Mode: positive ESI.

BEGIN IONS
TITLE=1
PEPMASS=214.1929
95.0851 2 C7H11+ (C4H13N3O lost)
152.1434 10 C10H18N+ (CH6N2O lost)
153.1481 2
154.1593 22 C10H20N+ (CH4N2O lost)
155.1422 2 C10H19O+ (CH5N3 lost)
155.1624 3
167.1540 3 C10H19N2+ (CH5NO lost)
169.1691 3 C10H21N2+ (CH3NO lost)
170.1540 14 C10H20NO+ (CH4N2 lost)
171.1564 3
179.1537 2 C11H19N2+ (H2O + NH3 lost)
196.1811 8 C11H22N3+ (H2O lost)
212.1757 16
214.1915 100 C11H24N3O+ (precursor)
END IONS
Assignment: Ion formula probably C11H24N3O+. This spectrum alone may not be enough to confirm it. (p = 0.73). Elutes at 212 s.

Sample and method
Organism or sample type: Cyanobacteria
Mass spectrometer: maXis
Preparation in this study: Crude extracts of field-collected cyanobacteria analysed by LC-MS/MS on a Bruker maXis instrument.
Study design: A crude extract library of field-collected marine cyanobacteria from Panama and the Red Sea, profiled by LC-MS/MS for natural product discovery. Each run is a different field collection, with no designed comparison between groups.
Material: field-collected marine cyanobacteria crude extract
Method: maXis LC-MS/MS
Data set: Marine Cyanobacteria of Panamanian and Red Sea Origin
Keywords: cyanobacteria
